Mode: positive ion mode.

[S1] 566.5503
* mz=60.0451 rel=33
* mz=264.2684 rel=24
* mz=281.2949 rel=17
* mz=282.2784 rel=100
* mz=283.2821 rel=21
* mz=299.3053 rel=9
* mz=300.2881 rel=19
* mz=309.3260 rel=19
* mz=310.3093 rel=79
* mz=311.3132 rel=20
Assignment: The ion is C36H72NO3+. A better scan would help confirm this. Observed at 522 s.

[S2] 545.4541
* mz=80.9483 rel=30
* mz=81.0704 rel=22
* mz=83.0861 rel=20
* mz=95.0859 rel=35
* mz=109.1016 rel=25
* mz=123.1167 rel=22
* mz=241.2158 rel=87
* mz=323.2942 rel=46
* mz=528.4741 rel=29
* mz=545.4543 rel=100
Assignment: C33H62NaO4+; most likely C33H62O4 as [M+Na]+. No structure assigned. This ion alone may not settle the call. Observed at 522 s.
Peak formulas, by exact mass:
  81.0704 C6H9+
  83.0861 C6H11+
  95.0859 C7H11+
  109.1016 C8H13+
  545.4543 precursor

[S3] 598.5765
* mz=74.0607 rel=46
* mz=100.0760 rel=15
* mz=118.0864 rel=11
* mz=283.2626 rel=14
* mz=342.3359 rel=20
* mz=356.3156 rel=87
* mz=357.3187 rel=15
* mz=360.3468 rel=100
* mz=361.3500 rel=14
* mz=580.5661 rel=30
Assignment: The ion is C37H76NO4+. Observed at 523 s.

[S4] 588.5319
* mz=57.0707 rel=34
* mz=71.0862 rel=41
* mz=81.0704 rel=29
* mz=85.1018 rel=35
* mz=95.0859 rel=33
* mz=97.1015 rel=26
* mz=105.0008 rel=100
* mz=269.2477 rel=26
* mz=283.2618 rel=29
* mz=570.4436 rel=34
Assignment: The ion is C36H71NNaO3+. This ion alone may not settle the call. Observed at 523 s.
Peak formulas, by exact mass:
  57.0707 C4H9+
  71.0862 C5H11+
  81.0704 C6H9+
  85.1018 C6H13+
  95.0859 C7H11+
  97.1015 C7H13+
  269.2477 C17H33O2+

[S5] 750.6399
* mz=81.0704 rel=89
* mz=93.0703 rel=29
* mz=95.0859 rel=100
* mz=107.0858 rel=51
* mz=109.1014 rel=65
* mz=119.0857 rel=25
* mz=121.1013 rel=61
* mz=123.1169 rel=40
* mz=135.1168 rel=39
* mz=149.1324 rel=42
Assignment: Tentative formulas, best first: C49H84NO4+ 0.83. If C49H84NO4+: fragments: 149.1324 C11H17+, 135.1168 C10H15+, 119.0857 C9H11+, 109.1014 C8H13+, 107.0858 C8H11+, 95.0859 C7H11+, 93.0703 C7H9+, 81.0704 C6H9+. Observed at 524 s.

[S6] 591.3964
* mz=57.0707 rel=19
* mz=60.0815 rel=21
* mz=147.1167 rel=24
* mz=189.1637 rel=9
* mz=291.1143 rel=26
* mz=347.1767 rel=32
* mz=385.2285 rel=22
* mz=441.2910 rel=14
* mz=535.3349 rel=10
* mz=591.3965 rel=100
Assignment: Best ion formula, uncertain: C38H56O3P+. Class: Benzene and substituted derivatives. Observed at 524 s.
Peak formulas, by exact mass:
  57.0707 C4H9+
  147.1167 C11H15+
  189.1637 C14H21+
  291.1143 C16H20O3P+
  535.3349 C34H48O3P+ (C4H8 lost)
  591.3965 precursor
Ranked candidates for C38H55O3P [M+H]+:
  (4-tert-butylphenyl) bis(2,4-ditert-butylphenyl) phosphite, CC(C)(C)c1ccc(OP(Oc2ccc(C(C)(C)C)cc2C(C)(C)C)Oc2ccc(C(C)(C)C)cc2C(C)(C)C)cc1, p=30%
  CC(C)(C)c1cccc(OP(Oc2cccc(C(C)(C)C)c2)Oc2c(C(C)(C)C)cc(C(C)(C)C)cc2C(C)(C)C)c1, p=6%
  (2-tert-butylphenyl) bis(2,4-ditert-butylphenyl) phosphite, CC(C)(C)c1ccc(OP(Oc2ccccc2C(C)(C)C)Oc2ccc(C(C)(C)C)cc2C(C)(C)C)c(C(C)(C)C)c1, p=6%
  not listed, p=58%

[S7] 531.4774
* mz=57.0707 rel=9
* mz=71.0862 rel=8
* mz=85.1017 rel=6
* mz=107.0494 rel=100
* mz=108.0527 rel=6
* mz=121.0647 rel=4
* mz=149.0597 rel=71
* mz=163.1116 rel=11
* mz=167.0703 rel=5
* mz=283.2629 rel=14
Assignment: Likely Irganox 1076, CCCCCCCCCCCCCCCCCCOC(=O)CCc1cc(C(C)(C)C)c(O)c(C(C)(C)C)c1 or a close isomer (C35H62O3, [M+H]+). Class: Fatty Acyls. Observed at 525 s.
Peak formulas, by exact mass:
  57.0707 C4H9+
  71.0862 C5H11+
  85.1017 C6H13+
  107.0494 C7H7O+
  121.0647 C8H9O+
  149.0597 C9H9O2+
  163.1116 C11H15O+
  167.0703 C9H11O3+
  283.2629 C18H35O2+
Ranked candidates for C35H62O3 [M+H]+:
  Irganox 1076, CCCCCCCCCCCCCCCCCCOC(=O)CCc1cc(C(C)(C)C)c(O)c(C(C)(C)C)c1, p=75%
  octadecyl 3-[3,5-di(butan-2-yl)-4-hydroxyphenyl]propanoate, CCCCCCCCCCCCCCCCCCOC(=O)CCc1cc(C(C)CC)c(O)c(C(C)CC)c1, p=4%
  not listed, p=21%

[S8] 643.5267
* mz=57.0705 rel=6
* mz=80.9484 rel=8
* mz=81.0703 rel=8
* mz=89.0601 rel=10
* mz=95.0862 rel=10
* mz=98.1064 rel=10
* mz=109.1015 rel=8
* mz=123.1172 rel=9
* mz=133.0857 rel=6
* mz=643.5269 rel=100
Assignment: Fragments with one fitting formula: 109.1015 C8H13+, 95.0862 C7H11+, 89.0601 C4H9O2+, 81.0703 C6H9+, 57.0705 C4H9+. Observed at 525 s.

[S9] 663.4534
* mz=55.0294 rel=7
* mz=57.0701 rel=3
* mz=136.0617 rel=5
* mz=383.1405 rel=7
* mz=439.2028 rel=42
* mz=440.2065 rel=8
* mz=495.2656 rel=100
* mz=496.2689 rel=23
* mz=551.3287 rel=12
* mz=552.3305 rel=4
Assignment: Likely Tris(2,4-di-tert-butylphenyl)phosphate, CC(C)(C)c1ccc(OP(=O)(Oc2ccc(C(C)(C)C)cc2C(C)(C)C)Oc2ccc(C(C)(C)C)cc2C(C)(C)C)c(C(C)(C)C)c1 (C42H63O4P, [M+H]+). Class: Organic phosphoric acids and derivatives. Observed at 526 s.
Peak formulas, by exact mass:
  383.1405 C22H24O4P+
  495.2656 C30H40O4P+
  551.3287 C34H48O4P+
Ranked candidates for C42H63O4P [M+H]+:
  Tris(2,4-di-tert-butylphenyl)phosphate, CC(C)(C)c1ccc(OP(=O)(Oc2ccc(C(C)(C)C)cc2C(C)(C)C)Oc2ccc(C(C)(C)C)cc2C(C)(C)C)c(C(C)(C)C)c1, p=81%
  not listed, p=19%

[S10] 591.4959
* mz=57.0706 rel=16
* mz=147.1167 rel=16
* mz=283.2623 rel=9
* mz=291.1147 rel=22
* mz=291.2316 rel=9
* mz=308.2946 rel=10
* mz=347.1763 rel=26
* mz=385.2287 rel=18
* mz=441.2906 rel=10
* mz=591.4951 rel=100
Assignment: The ion is C35H68NaO5+. A better scan would help confirm this. Observed at 526 s.

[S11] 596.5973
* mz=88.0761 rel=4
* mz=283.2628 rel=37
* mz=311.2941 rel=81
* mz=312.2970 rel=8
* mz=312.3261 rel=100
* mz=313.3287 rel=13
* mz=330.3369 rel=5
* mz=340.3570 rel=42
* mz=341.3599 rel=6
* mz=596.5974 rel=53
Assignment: The ion is C38H78NO3+. Observed at 526 s.

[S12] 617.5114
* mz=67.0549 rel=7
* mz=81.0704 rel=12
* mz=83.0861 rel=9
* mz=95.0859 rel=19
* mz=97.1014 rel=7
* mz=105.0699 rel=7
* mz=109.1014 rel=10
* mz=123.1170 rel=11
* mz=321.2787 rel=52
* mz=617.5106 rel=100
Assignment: C37H70NaO5+; most likely C37H70O5 as [M+Na]+. No structure assigned. Class: Glycerolipids. Observed at 526 s.
Peak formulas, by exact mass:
  67.0549 C5H7+
  81.0704 C6H9+
  83.0861 C6H11+
  95.0859 C7H11+
  97.1014 C7H13+
  105.0699 C8H9+
  109.1014 C8H13+
  321.2787 C21H37O2+
  617.5106 precursor

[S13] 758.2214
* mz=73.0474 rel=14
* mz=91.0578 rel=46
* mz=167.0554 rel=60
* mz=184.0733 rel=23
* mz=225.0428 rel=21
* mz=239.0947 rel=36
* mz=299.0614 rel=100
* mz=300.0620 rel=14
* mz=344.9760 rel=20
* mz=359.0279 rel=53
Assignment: Likely siloxane background ion. Observed at 527 s.

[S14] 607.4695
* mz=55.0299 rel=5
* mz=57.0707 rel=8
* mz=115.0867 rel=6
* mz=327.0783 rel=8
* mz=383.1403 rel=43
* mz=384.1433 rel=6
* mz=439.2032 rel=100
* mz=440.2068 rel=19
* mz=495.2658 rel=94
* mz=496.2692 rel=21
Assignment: Best ion formula, uncertain: C35H68KO5+. This ion alone may not settle the call. Much of the strong signal is not assigned to this ion. Observed at 527 s.

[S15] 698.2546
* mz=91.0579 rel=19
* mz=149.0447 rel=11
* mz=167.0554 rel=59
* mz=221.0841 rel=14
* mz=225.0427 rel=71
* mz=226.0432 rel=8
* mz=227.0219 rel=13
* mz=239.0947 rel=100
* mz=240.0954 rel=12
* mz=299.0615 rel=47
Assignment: Likely siloxane background ion. Observed at 528 s.

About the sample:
Organism: Mus musculus
Mass spectrometer: Q Exactive Plus
Dose: 0
Strain: Neuro-2a
Treatment: untreated control
Material: cells
Title: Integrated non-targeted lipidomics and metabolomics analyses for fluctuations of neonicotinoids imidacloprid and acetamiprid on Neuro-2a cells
